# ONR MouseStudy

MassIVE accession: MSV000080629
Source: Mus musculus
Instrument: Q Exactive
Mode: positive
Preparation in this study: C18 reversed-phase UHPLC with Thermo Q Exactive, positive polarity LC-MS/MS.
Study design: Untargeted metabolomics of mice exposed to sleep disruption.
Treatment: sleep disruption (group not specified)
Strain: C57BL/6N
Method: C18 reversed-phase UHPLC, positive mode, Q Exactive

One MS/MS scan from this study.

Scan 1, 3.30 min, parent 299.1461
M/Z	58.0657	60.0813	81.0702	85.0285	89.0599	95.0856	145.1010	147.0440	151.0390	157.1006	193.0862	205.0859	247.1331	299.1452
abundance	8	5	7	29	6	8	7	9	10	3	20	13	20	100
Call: Likely formula C13H24O6 ([M+Na]+, ion C13H24NaO6+). This ion alone may not settle the call. Estimated probability 0.84.
Peak assignments: m/z 81.0702 C6H9+; m/z 85.0285 C4H5O2+; m/z 89.0599 C4H9O2+; m/z 95.0856 C7H11+; m/z 145.1010 C11H13+ (loss of C2H11NaO6); m/z 147.0440 C9H7O2+ (loss of C4H17NaO4); m/z 151.0390 C8H7O3+ (loss of C5H17NaO3); m/z 157.1006 C12H13+ (loss of CH11NaO6); m/z 193.0862 C11H13O3+ (loss of C2H11NaO3); m/z 299.1452 C13H24NaO6+ precursor
